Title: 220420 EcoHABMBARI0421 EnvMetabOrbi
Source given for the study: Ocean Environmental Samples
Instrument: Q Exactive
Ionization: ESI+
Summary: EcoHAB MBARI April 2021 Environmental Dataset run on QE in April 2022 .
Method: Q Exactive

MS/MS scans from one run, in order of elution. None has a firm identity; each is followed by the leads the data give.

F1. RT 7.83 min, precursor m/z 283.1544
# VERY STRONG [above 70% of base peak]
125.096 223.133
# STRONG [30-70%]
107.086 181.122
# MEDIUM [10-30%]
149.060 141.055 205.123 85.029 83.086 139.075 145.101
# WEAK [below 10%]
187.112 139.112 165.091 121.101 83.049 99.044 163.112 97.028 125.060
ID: C15H23O5+; most likely C15H22O5 as [M+H]+. No structure assigned.
Assigned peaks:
83.086 C6H11+
85.029 C4H5O2+
107.086 C8H11+
121.101 C9H13+
125.096 C8H13O+
139.075 C8H11O2+
139.112 C9H15O+
141.055 C7H9O3+
145.101 C11H13+
149.060 C9H9O2+
165.091 C10H13O2+
181.122 C11H17O2+
187.112 C13H15O+ (loss of C2H8O4)
205.123 C13H17O2+ (loss of C2H6O3)
223.133 C13H19O3+ (loss of C2H4O2)

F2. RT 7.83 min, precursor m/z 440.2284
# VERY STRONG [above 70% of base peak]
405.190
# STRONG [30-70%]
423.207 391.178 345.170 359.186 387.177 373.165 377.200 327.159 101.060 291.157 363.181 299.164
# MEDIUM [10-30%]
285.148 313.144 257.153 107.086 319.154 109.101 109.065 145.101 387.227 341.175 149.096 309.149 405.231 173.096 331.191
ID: C22H34NO8+; most likely C22H30O8 as [M+NH4]+. No structure assigned.
Assigned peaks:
101.060 C5H9O2+
107.086 C8H11+
109.065 C7H9O+
109.101 C8H13+
145.101 C11H13+
149.096 C10H13O+
173.096 C12H13O+
257.153 C17H21O2+
299.164 C19H23O3+
309.149 C20H21O3+
313.144 C19H21O4+
319.154 C18H23O5+
327.159 C20H23O4+
331.191 C20H27O4+
341.175 C21H25O4+ (loss of CH9NO4)
345.170 C20H25O5+ (loss of C2H9NO3)
359.186 C21H27O5+ (loss of CH7NO3)
363.181 C20H27O6+ (loss of C2H7NO2)
373.165 C21H25O6+ (loss of CH9NO2)

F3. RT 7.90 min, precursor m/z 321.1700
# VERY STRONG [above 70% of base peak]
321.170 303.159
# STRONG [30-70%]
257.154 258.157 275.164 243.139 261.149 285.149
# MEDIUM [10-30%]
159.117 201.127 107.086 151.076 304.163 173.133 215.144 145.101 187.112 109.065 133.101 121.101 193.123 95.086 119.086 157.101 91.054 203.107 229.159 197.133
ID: C18H25O5+; most likely C18H24O5 as [M+H]+. No structure assigned.
Assigned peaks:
91.054 C7H7+
95.086 C7H11+
107.086 C8H11+
109.065 C7H9O+
119.086 C9H11+
121.101 C9H13+
133.101 C10H13+
145.101 C11H13+
151.076 C9H11O2+
157.101 C12H13+
159.117 C12H15+
173.133 C13H17+
187.112 C13H15O+
193.123 C12H17O2+
197.133 C15H17+
201.127 C14H17O+
203.107 C13H15O2+
215.144 C15H19O+
229.159 C16H21O+ (loss of C2H4O4)
243.139 C16H19O2+ (loss of C2H6O3)
257.154 C17H21O2+ (loss of CH2O2 + H2O)
261.149 C16H21O3+ (loss of C2H4O2)
275.164 C17H23O3+ (loss of CH2O2)
285.149 C18H21O3+ (loss of 2 H2O)
303.159 C18H23O4+ (loss of H2O)
321.170 C18H25O5+ (precursor)

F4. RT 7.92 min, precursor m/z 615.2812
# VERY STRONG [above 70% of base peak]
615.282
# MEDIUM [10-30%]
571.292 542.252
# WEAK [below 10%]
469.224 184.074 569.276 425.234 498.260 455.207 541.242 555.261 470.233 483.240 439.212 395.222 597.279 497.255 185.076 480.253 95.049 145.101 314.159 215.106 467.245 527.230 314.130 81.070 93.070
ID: C34H39N4O7+; most likely C34H38N4O7 as [M+H]+. No structure assigned. Likely class: Tetrapyrroles and derivatives.
Assigned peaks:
95.049 C6H7O+
145.101 C11H13+
314.159 C15H24NO6+
395.222 C25H31O4+
439.212 C26H31O6+
467.245 C29H31N4O2+
469.224 C28H29N4O3+
470.233 C30H32NO4+
480.253 C32H34NO3+
483.240 C29H31N4O3+
527.230 C30H31N4O5+ (loss of C4H8O2)
542.252 C31H34N4O5+•
555.261 C32H35N4O5+ (loss of C2H4O2)
569.276 C33H37N4O5+ (loss of CH2O2)
571.292 C33H39N4O5+ (loss of CO2)
615.282 C34H39N4O7+ (precursor)

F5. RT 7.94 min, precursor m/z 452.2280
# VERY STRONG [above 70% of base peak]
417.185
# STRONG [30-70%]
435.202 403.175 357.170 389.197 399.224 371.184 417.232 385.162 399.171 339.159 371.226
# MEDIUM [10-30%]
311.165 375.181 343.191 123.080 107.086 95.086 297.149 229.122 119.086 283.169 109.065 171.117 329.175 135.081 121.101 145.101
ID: C23H34NO8+; most likely C23H30O8 as [M+NH4]+. No structure assigned.
Assigned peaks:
95.086 C7H11+
107.086 C8H11+
109.065 C7H9O+
119.086 C9H11+
121.101 C9H13+
123.080 C8H11O+
135.081 C9H11O+
145.101 C11H13+
171.117 C13H15+
229.122 C15H17O2+
283.169 C19H23O2+
311.165 C20H23O3+
329.175 C20H25O4+
339.159 C21H23O4+
343.191 C21H27O4+
357.170 C21H25O5+ (loss of C2H9NO3)
375.181 C21H27O6+ (loss of C2H7NO2)
389.197 C22H29O6+ (loss of CH5NO2)
403.175 C22H27O7+ (loss of CH7NO)
435.202 C23H31O8+ (loss of NH3)

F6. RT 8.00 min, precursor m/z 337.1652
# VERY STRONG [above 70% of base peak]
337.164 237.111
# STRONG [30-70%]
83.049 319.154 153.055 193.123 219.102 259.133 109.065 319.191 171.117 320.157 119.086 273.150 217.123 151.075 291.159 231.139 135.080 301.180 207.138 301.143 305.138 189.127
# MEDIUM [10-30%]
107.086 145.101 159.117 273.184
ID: Composition C18H25O6+; not identified further.
Assigned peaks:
83.049 C5H7O+
107.086 C8H11+
109.065 C7H9O+
119.086 C9H11+
135.080 C9H11O+
145.101 C11H13+
151.075 C9H11O2+
153.055 C8H9O3+
159.117 C12H15+
171.117 C13H15+
189.127 C13H17O+
193.123 C12H17O2+
207.138 C13H19O2+
217.123 C14H17O2+
219.102 C13H15O3+
231.139 C15H19O2+
259.133 C16H19O3+ (loss of C2H6O3)
291.159 C17H23O4+ (loss of CH2O2)
301.143 C18H21O4+ (loss of 2 H2O)
305.138 C17H21O5+ (loss of CH4O)
319.154 C18H23O5+ (loss of H2O)
337.164 C18H25O6+ (precursor)

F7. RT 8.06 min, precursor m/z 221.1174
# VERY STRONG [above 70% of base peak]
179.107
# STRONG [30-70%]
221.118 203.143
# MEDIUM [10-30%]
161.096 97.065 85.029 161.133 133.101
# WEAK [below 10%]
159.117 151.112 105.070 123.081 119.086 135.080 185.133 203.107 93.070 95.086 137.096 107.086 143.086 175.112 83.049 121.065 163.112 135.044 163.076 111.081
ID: C13H17O3+; most likely C13H16O3 as [M+H]+. No structure assigned.
Assigned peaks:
85.029 C4H5O2+
93.070 C7H9+
95.086 C7H11+
97.065 C6H9O+
105.070 C8H9+
107.086 C8H11+
119.086 C9H11+
123.081 C8H11O+ (loss of C5H6O2)
133.101 C10H13+ (loss of C3H4O3)
135.080 C9H11O+ (loss of C4H6O2)
137.096 C9H13O+ (loss of C4H4O2)
143.086 C11H11+ (loss of C2H6O3)
151.112 C10H15O+ (loss of C3H2O2)
159.117 C12H15+ (loss of CH2O3)
161.096 C11H13O+ (loss of C2H4O2)
175.112 C12H15O+ (loss of CH2O2)
179.107 C11H15O2+ (loss of C2H2O)
203.107 C13H15O2+ (loss of H2O)
221.118 C13H17O3+ (precursor)
Ranked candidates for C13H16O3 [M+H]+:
CC(=O)C=CC12OC1(C)C=CC(=O)C2(C)C (0.11)
none of these (0.89)

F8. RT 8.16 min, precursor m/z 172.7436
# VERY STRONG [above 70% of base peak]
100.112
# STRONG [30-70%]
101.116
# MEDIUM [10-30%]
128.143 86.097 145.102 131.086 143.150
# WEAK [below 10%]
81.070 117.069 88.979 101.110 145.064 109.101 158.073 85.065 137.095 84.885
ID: Not annotated.

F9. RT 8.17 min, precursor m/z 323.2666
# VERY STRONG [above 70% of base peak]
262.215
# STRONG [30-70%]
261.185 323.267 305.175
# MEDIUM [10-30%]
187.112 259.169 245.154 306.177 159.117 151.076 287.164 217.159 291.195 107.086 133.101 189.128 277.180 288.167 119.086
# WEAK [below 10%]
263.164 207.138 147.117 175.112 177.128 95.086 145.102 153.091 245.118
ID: Small ions: 119.086 C9H11+, 107.086 C8H11+, 95.086 C7H11+.

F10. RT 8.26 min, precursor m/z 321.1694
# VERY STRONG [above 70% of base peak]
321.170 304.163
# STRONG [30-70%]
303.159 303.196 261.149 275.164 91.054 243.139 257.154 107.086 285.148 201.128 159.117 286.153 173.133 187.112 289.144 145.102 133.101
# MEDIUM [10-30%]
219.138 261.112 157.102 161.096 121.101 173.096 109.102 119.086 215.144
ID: C18H25O5+; most likely C18H24O5 as [M+H]+. No structure assigned.
Assigned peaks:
91.054 C7H7+
107.086 C8H11+
109.102 C8H13+
119.086 C9H11+
121.101 C9H13+
133.101 C10H13+
145.102 C11H13+
157.102 C12H13+
159.117 C12H15+
161.096 C11H13O+
173.096 C12H13O+
173.133 C13H17+
187.112 C13H15O+
201.128 C14H17O+
215.144 C15H19O+
219.138 C14H19O2+
243.139 C16H19O2+ (loss of C2H6O3)
257.154 C17H21O2+ (loss of CH2O2 + H2O)
261.112 C15H17O4+ (loss of C3H8O)
261.149 C16H21O3+ (loss of C2H4O2)
275.164 C17H23O3+ (loss of CH2O2)
285.148 C18H21O3+ (loss of 2 H2O)
289.144 C17H21O4+ (loss of CH4O)
303.159 C18H23O4+ (loss of H2O)
321.170 C18H25O5+ (precursor)

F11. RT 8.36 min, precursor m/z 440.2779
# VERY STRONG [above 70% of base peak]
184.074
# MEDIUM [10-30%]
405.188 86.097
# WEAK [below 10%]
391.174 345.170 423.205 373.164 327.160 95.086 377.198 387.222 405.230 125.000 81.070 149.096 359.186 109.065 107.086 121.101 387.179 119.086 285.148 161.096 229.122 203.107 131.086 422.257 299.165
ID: Tentatively the lipid LPC 12:0 (C20H42NO7P, [M+H]+).
Assigned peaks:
81.070 C6H9+
86.097 C5H12N+
95.086 C7H11+
107.086 C8H11+
109.065 C7H9O+
119.086 C9H11+
121.101 C9H13+
125.000 C2H6O4P+
149.096 C10H13O+
184.074 C5H15NO4P+

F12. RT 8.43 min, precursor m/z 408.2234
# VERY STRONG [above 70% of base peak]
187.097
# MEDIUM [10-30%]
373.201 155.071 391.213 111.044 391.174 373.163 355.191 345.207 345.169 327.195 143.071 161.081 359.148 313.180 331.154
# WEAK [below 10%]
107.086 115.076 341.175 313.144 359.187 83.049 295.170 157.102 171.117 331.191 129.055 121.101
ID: C18H34NO9+; most likely C18H30O9 as [M+NH4]+. No structure assigned. Much of the strong signal is not assigned to this ion.

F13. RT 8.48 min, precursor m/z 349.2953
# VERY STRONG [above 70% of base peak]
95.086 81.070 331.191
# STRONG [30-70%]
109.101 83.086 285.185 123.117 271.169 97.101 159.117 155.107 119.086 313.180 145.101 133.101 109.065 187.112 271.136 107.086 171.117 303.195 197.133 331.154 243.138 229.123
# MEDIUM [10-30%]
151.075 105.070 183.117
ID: Composition C19H41O5+; not identified further. This scan alone may not settle the call.

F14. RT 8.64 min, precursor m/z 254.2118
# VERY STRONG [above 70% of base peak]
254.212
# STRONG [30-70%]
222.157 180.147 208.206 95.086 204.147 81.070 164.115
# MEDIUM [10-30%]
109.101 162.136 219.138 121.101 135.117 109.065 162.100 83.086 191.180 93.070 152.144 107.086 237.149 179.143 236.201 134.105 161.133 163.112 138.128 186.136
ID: Ion formula probably C15H28NO2+.
Assigned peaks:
81.070 C6H9+
83.086 C6H11+
93.070 C7H9+
95.086 C7H11+
107.086 C8H11+
109.065 C7H9O+
109.101 C8H13+
121.101 C9H13+
135.117 C10H15+
138.128 C9H16N+
152.144 C10H18N+
161.133 C12H17+ (loss of C3H11NO2)
179.143 C12H19O+ (loss of C3H9NO)
191.180 C14H23+ (loss of CH5NO2)
208.206 C14H26N+ (loss of CH2O2)
236.201 C15H26NO+ (loss of H2O)
254.212 C15H28NO2+ (precursor)

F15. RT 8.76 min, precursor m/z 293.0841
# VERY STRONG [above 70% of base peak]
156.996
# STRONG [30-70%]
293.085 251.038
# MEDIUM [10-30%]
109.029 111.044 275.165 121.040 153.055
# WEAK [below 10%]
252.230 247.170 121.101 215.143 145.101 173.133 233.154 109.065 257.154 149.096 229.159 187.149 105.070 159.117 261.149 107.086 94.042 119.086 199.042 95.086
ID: [M+H]+ of C15H16O4S; probably 4-((4-Isopropoxyphenyl)sulfonyl)phenol, CC(C)Oc1ccc(S(=O)(=O)c2ccc(O)cc2)cc1 or a near isomer. Likely class: Benzene and substituted derivatives.
Assigned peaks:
109.029 C6H5O2+
111.044 C6H7O2+
121.101 C9H13+
153.055 C8H9O3+
156.996 C6H5O3S+
251.038 C12H11O4S+ (loss of C3H6)
293.085 C15H17O4S+ (precursor)
Ranked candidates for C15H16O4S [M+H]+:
4-((4-Isopropoxyphenyl)sulfonyl)phenol, CC(C)Oc1ccc(S(=O)(=O)c2ccc(O)cc2)cc1 (0.35)
none of these (0.65)

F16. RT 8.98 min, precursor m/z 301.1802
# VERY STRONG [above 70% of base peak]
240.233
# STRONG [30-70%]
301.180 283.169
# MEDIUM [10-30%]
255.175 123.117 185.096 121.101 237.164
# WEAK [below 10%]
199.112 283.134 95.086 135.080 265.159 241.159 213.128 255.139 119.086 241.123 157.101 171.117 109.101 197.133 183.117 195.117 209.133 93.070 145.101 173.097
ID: Composition C19H25O3+; not identified further.
Assigned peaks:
93.070 C7H9+
95.086 C7H11+
109.101 C8H13+
119.086 C9H11+
121.101 C9H13+
123.117 C9H15+
135.080 C9H11O+
145.101 C11H13+
157.101 C12H13+
171.117 C13H15+
173.097 C12H13O+
183.117 C14H15+
185.096 C13H13O+
195.117 C15H15+
197.133 C15H17+
199.112 C14H15O+
209.133 C16H17+ (loss of C3H8O3)
213.128 C15H17O+ (loss of C4H8O2)
237.164 C18H21+ (loss of CH2O2 + H2O)
241.123 C16H17O2+ (loss of C3H8O)
241.159 C17H21O+ (loss of C2H4O2)
255.139 C17H19O2+ (loss of C2H6O)
255.175 C18H23O+ (loss of CH2O2)
265.159 C19H21O+ (loss of 2 H2O)
283.169 C19H23O2+ (loss of H2O)
301.180 C19H25O3+ (precursor)

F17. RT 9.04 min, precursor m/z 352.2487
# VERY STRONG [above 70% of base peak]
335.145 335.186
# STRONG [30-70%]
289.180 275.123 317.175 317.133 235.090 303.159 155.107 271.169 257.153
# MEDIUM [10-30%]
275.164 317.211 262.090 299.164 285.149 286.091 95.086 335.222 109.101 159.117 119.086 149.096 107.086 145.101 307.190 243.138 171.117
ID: C20H34NO4+; most likely C20H30O4 as [M+NH4]+. No structure assigned. Much of the strong signal is not assigned to this ion.

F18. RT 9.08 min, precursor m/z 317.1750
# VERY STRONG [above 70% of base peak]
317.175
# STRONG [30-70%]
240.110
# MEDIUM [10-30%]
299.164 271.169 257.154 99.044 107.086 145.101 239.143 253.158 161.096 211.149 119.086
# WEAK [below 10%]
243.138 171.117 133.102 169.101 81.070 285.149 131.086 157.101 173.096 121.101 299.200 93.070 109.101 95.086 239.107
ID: Composition C19H25O4+; not identified further.
Assigned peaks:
81.070 C6H9+
93.070 C7H9+
95.086 C7H11+
99.044 C5H7O2+
107.086 C8H11+
109.101 C8H13+
119.086 C9H11+
121.101 C9H13+
131.086 C10H11+
133.102 C10H13+
145.101 C11H13+
157.101 C12H13+
161.096 C11H13O+
169.101 C13H13+
171.117 C13H15+
173.096 C12H13O+
211.149 C16H19+
239.107 C16H15O2+ (loss of C3H10O2)
239.143 C17H19O+ (loss of C2H6O3)
243.138 C16H19O2+ (loss of C3H6O2)
253.158 C18H21O+ (loss of CH2O2 + H2O)
257.154 C17H21O2+ (loss of C2H4O2)
271.169 C18H23O2+ (loss of CH2O2)
285.149 C18H21O3+ (loss of CH4O)
299.164 C19H23O3+ (loss of H2O)
317.175 C19H25O4+ (precursor)

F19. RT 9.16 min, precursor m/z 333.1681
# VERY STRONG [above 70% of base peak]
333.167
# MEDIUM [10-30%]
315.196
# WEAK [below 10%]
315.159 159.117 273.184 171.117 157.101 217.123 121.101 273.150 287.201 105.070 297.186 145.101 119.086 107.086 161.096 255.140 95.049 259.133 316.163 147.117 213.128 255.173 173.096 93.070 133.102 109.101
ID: Ion formula probably C17H26NaO5+. This ion alone may not settle the call.
Assigned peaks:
93.070 C7H9+
95.049 C6H7O+
105.070 C8H9+
107.086 C8H11+
109.101 C8H13+
119.086 C9H11+
121.101 C9H13+
133.102 C10H13+
145.101 C11H13+
147.117 C11H15+
157.101 C12H13+
159.117 C12H15+
161.096 C11H13O+
171.117 C13H15+
173.096 C12H13O+
213.128 C15H17O+
217.123 C14H17O2+
259.133 C16H19O3+ (loss of CH7NaO2)
333.167 C17H26NaO5+ (precursor)
